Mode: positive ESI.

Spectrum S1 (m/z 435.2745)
81.070 0.03 C6H9+
83.086 0.03 C6H11+
93.070 0.02 C7H9+
95.087 0.02
97.102 0.05 C7H13+
99.044 0.02 C5H7O2+
107.086 0.04 C8H11+
109.065 0.01 C7H9O+
109.101 0.09 C8H13+
110.106 0.01
111.082 0.02
119.086 0.02 C9H11+
121.101 0.01
123.081 0.01
125.096 0.09
135.082 0.02
137.096 0.02 C9H13O+
153.091 0.02
155.107 0.02 C9H15O2+
171.104 0.02
173.117 0.03 C9H17O3+
189.112 0.09 C9H17O4+
190.115 0.02
213.111 0.02
227.127 0.17 C12H19O4+
228.131 0.05
229.143 0.11 C12H21O4+
230.147 0.03
245.138 0.12 C12H21O5+
246.141 0.03
319.188 0.02
335.182 0.02
399.238 0.11
400.241 0.06
417.263 0.02 C25H37O5+
435.272 1.00 C25H39O6+ (precursor)
Annotation: Best ion formula, uncertain: C25H39O6+. The call may need more than this one scan. (p = 0.63). RT 258 s.

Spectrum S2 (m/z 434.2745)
79.055 0.05 C6H7+
81.070 0.09 C6H9+
83.086 0.11 C6H11+
93.070 0.07 C7H9+
95.086 0.09 C7H11+
97.102 0.29 C7H13+
99.044 0.05 C5H7O2+
107.086 0.14 C8H11+
109.065 0.05 C7H9O+
109.101 0.54 C8H13+
110.105 0.05
111.081 0.06 C7H11O+
119.086 0.08 C9H11+
123.081 0.04
125.096 0.53
126.099 0.05
135.080 0.07
137.096 0.05 C9H13O+
143.106 0.04 C8H15O2+
153.091 0.07
155.106 0.10 C9H15O2+
171.101 0.11 C9H15O3+
173.117 0.26 C9H17O3+
189.112 0.53 C9H17O4+
190.116 0.06
227.127 1.00 C12H19O4+
228.131 0.16
229.143 0.70 C12H21O4+
230.146 0.11
245.138 0.72 C12H21O5+
246.141 0.12
319.187 0.07
335.182 0.08
399.237 0.72 C21H35O7+
400.241 0.23
417.265 0.06
Annotation: C21H40NO8+; most likely C21H36O8 as [M+NH4]+. No structure assigned. (p = 0.99). RT 258 s.

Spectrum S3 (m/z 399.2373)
79.055 0.11 C6H7+
81.070 0.19 C6H9+
83.050 0.04 C5H7O+
83.086 0.24 C6H11+
85.065 0.07 C5H9O+
91.055 0.07 C7H7+
93.070 0.11 C7H9+
95.050 0.05 C6H7O+
95.086 0.13 C7H11+
97.102 0.64 C7H13+
98.105 0.05
99.044 0.08 C5H7O2+
107.086 0.24 C8H11+
109.065 0.06 C7H9O+
109.101 1.00 C8H13+
110.105 0.10
111.081 0.09 C7H11O+
119.086 0.11 C9H11+
121.101 0.05
125.096 0.82
126.099 0.07
133.101 0.04
135.080 0.09
137.096 0.08 C9H13O+
143.106 0.06 C8H15O2+
153.091 0.08
155.106 0.11 C9H15O2+
171.102 0.15 C9H15O3+
173.117 0.25 C9H17O3+
185.096 0.05 C13H13O+
189.112 0.63 C9H17O4+
190.115 0.07
193.123 0.04
227.127 0.43 C12H19O4+
228.131 0.06
399.238 0.80 C21H35O7+ (precursor)
Annotation: C21H35O7+; most likely C21H34O7 as [M+H]+. No structure assigned. (p = 0.73). RT 258 s.

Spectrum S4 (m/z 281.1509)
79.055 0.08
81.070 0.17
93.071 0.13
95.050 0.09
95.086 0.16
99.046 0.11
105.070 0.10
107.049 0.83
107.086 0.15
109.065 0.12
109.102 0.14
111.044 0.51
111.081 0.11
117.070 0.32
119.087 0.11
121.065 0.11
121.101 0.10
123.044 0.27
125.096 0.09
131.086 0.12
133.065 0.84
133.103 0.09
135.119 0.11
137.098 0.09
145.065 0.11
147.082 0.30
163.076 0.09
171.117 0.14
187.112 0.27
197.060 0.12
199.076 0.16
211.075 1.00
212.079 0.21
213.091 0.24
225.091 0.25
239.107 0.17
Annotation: Small ions: 171.117 C13H15+, 131.086 C10H11+, 123.044 C7H7O2+, 121.065 C8H9O+, 117.070 C9H9+, 111.081 C7H11O+, 111.044 C6H7O2+, 109.102 C8H13+, 109.065 C7H9O+, 107.086 C8H11+, 107.049 C7H7O+, 105.070 C8H9+, 95.086 C7H11+, 95.050 C6H7O+, 81.070 C6H9+, 79.055 C6H7+. RT 259 s.

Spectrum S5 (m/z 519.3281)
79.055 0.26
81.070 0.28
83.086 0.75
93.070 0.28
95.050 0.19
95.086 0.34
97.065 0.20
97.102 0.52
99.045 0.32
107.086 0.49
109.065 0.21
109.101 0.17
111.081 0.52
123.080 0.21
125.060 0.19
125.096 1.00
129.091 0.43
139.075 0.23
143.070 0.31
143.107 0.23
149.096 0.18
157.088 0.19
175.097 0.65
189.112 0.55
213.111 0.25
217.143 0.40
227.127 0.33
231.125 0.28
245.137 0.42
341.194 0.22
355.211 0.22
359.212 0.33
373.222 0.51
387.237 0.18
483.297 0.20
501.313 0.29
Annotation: Small ions: 143.107 C8H15O2+, 143.070 C7H11O3+, 129.091 C7H13O2+, 125.060 C7H9O2+, 111.081 C7H11O+, 109.101 C8H13+, 109.065 C7H9O+, 107.086 C8H11+, 99.045 C5H7O2+, 97.102 C7H13+, 97.065 C6H9O+, 95.086 C7H11+, 95.050 C6H7O+, 93.070 C7H9+, 83.086 C6H11+, 81.070 C6H9+, 79.055 C6H7+. RT 259 s.

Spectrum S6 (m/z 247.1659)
81.071 0.08 C6H9+
91.056 0.04
93.070 0.06 C7H9+
95.051 0.04
95.086 0.08 C7H11+
105.071 0.07
107.086 0.07 C8H11+
109.066 0.05
109.101 0.12 C8H13+
119.087 0.07
121.065 0.06 C8H9O+
121.101 0.07
124.087 1.00
125.092 0.05
130.086 0.99 C6H12NO2+
131.090 0.08
133.101 0.06
135.080 0.05
143.087 0.05
145.101 0.06
147.118 0.05
149.096 0.05
152.059 0.05
159.080 0.06
159.119 0.04
161.096 0.05
187.075 0.05
187.112 0.05
189.091 0.05
189.127 0.05
228.105 0.10
229.078 0.04
229.121 0.06
231.101 0.05
231.141 0.05
245.070 0.06
Annotation: The ion is C11H23N2O4+. (p = 0.98). RT 259 s.

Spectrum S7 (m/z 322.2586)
81.071 0.33 C6H9+
83.086 0.17 C6H11+
93.070 0.36 C7H9+
95.050 0.29 C6H7O+
95.086 0.47 C7H11+
99.044 0.28 C5H7O2+
99.081 0.31 C6H11O+
105.070 0.21 C8H9+
107.086 0.41 C8H11+
109.065 0.30 C7H9O+
109.101 0.35 C8H13+
111.081 0.17 C7H11O+
113.096 0.17 C7H13O+
119.086 0.25 C9H11+
121.101 0.26
123.081 0.28
123.117 0.17 C9H15+
125.096 0.25
133.101 0.22
135.080 0.30
137.096 0.20 C9H13O+
145.101 0.18 C11H13+
147.117 0.17 C11H15+
149.096 0.19
151.075 0.17 C9H11O2+
151.112 0.19 C10H15O+
153.091 0.31
154.123 0.43 C9H16NO+
161.096 0.19 C11H13O+
171.138 1.00 C10H19O2+
172.144 0.17
179.106 0.18
287.167 0.19
287.204 0.17
305.179 0.43
305.215 0.35
Annotation: Best ion formula, uncertain: C16H36NO5+. This scan alone may not settle the call. (p = 0.72). RT 260 s.

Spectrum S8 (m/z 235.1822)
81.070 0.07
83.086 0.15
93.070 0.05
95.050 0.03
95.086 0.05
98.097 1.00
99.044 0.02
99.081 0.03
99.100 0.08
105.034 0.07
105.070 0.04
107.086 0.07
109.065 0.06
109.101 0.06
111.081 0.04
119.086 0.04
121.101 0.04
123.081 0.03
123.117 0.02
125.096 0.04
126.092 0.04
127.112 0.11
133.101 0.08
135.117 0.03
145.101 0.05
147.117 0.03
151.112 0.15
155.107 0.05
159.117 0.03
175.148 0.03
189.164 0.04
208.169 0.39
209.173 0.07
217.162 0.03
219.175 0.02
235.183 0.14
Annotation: Small ions: 127.112 C8H15O+, 109.101 C8H13+, 109.065 C7H9O+, 107.086 C8H11+, 98.097 C6H12N+, 95.086 C7H11+, 83.086 C6H11+, 81.070 C6H9+. RT 260 s.

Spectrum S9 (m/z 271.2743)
81.070 0.02
83.086 0.01
85.102 0.02
95.086 0.03
109.101 0.03
151.111 0.01
183.174 0.03
237.184 0.01
240.232 1.00 C15H30NO+
241.235 0.21
242.238 0.01
254.247 0.14 C16H32NO+
255.251 0.03
271.274 0.35 C16H35N2O+ (precursor)
Annotation: [M+H]+ of C16H34N2O; a weak lead is N-[3-(methylamino)propyl]dodecanamide, CCCCCCCCCCCC(=O)NCCCNC or something close to it. (p = 0.66). RT 260 s.
Possible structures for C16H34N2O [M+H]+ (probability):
0.66 N-[3-(methylamino)propyl]dodecanamide, CCCCCCCCCCCC(=O)NCCCNC
0.34 none of these

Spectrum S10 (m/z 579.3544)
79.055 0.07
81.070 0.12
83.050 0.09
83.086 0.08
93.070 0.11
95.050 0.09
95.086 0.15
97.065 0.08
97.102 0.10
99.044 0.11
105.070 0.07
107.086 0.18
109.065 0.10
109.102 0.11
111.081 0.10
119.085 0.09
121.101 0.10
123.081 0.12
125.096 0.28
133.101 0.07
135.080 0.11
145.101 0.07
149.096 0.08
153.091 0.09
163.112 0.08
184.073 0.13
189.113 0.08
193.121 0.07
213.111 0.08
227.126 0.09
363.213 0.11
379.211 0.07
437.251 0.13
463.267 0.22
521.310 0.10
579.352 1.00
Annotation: Small ions: 163.112 C11H15O+, 145.101 C11H13+, 119.085 C9H11+, 111.081 C7H11O+, 109.102 C8H13+, 109.065 C7H9O+, 107.086 C8H11+, 105.070 C8H9+, 99.044 C5H7O2+, 97.102 C7H13+, 97.065 C6H9O+, 95.086 C7H11+, 95.050 C6H7O+, 93.070 C7H9+, 83.086 C6H11+, 83.050 C5H7O+, 81.070 C6H9+, 79.055 C6H7+. RT 261 s.

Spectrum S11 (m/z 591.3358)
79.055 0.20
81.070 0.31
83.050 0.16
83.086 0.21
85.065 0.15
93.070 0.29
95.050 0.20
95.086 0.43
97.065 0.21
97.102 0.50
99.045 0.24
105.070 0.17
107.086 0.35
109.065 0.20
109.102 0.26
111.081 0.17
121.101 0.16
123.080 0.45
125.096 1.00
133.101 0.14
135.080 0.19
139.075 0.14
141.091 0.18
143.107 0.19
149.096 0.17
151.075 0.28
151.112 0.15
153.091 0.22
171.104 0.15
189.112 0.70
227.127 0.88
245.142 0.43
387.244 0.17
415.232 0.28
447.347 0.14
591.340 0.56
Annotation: Candidate ion formulas, none certain: C29H51O12+ 0.35. Small ions: 151.112 C10H15O+, 143.107 C8H15O2+, 111.081 C7H11O+, 109.102 C8H13+, 109.065 C7H9O+, 107.086 C8H11+, 105.070 C8H9+, 99.045 C5H7O2+, 97.102 C7H13+, 97.065 C6H9O+, 95.086 C7H11+, 95.050 C6H7O+, 93.070 C7H9+, 85.065 C5H9O+, 83.086 C6H11+, 81.070 C6H9+, 79.055 C6H7+. RT 261 s.

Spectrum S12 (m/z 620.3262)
79.055 0.10 C6H7+
81.071 0.16 C6H9+
83.050 0.10 C5H7O+
83.086 0.22 C6H11+
93.070 0.17 C7H9+
95.086 0.18 C7H11+
97.065 0.08 C6H9O+
97.102 0.33 C7H13+
107.086 0.20 C8H11+
109.101 0.12 C8H13+
111.081 0.20 C7H11O+
123.081 0.16
125.096 0.54
135.080 0.11
139.075 0.46 C8H11O2+
143.107 0.09 C8H15O2+
149.096 0.09
151.075 0.10 C9H11O2+
153.091 0.15
157.087 0.08
167.070 0.30 C9H11O3+
171.103 0.11
175.097 0.22 C8H15O4+
189.112 0.52 C9H17O4+
213.112 0.52 C11H17O4+
227.127 1.00 C12H19O4+
228.131 0.11
245.138 0.25 C12H21O5+
383.207 0.14 C20H31O7+
397.189 0.10
401.216 0.26 C20H33O8+
411.198 0.09
413.216 0.11
415.238 0.18
431.227 0.08 C21H35O9+
567.276 0.20
Annotation: Best ion formula, uncertain: C29H50NO13+. RT 261 s.

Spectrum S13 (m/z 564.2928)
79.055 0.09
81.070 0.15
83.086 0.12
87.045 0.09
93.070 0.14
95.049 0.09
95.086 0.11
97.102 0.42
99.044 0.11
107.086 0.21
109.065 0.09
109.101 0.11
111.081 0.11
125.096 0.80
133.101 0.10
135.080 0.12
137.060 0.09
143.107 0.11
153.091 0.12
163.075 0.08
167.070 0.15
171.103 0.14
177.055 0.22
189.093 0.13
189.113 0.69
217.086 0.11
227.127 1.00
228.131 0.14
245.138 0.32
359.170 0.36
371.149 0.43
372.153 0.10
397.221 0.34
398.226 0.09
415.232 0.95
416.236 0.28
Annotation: Small ions: 143.107 C8H15O2+, 111.081 C7H11O+, 109.101 C8H13+, 109.065 C7H9O+, 107.086 C8H11+, 99.044 C5H7O2+, 97.102 C7H13+, 95.086 C7H11+, 95.049 C6H7O+, 93.070 C7H9+, 87.045 C4H7O2+, 83.086 C6H11+, 81.070 C6H9+, 79.055 C6H7+. RT 261 s.

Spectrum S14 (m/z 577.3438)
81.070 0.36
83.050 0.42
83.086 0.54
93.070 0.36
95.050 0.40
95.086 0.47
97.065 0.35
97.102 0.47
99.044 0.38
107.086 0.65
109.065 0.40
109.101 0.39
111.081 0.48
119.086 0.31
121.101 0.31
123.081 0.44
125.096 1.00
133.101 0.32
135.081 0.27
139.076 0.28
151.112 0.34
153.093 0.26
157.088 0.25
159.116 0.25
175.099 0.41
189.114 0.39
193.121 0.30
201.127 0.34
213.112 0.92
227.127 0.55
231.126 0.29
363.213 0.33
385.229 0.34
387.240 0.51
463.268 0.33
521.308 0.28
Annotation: Candidate ion formulas, none certain: C26H49N4O10+ 0.23. Small ions: 119.086 C9H11+, 111.081 C7H11O+, 109.101 C8H13+, 109.065 C7H9O+, 107.086 C8H11+, 99.044 C5H7O2+, 97.102 C7H13+, 97.065 C6H9O+, 95.086 C7H11+, 95.050 C6H7O+, 93.070 C7H9+, 83.086 C6H11+, 83.050 C5H7O+, 81.070 C6H9+. RT 262 s.

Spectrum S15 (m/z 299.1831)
79.055 0.04 C6H7+
81.070 0.09 C6H9+
83.086 0.04 C6H11+
85.065 0.04 C5H9O+
93.070 0.06 C7H9+
95.049 0.04 C6H7O+
95.086 0.10 C7H11+
97.065 0.04 C6H9O+
97.102 0.03 C7H13+
99.044 0.04 C5H7O2+
99.081 0.06 C6H11O+
101.061 0.03
105.070 0.04 C8H9+
107.049 0.21 C7H7O+
107.086 0.06 C8H11+
109.065 0.05 C7H9O+
109.101 0.08 C8H13+
111.044 0.03 C6H7O2+
111.081 0.04 C7H11O+
119.086 0.04 C9H11+
121.103 0.06
123.081 0.05
123.118 0.03
125.096 0.05
127.112 0.06 C8H15O+
133.101 0.04
135.117 0.04 C10H15+
137.096 0.03 C9H13O+
145.101 0.04 C11H13+
151.112 0.07 C10H15O+
155.106 0.03 C9H15O2+
172.075 0.04
200.070 0.03
237.185 0.11
240.232 0.22
299.183 1.00 C14H28NaO5+ (precursor)
Annotation: C14H28NaO5+; most likely C14H28O5 as [M+Na]+. No structure assigned. Another ion of the same compound would help confirm this. (p = 0.81). RT 262 s.

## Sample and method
Listed for the study as a whole: Homo sapiens, environmental samples
MS platform: Orbitrap (Q-Exactive)
Study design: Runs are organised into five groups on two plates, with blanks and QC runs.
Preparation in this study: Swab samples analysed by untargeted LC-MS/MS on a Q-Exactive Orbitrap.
Run details: material: swab
Repository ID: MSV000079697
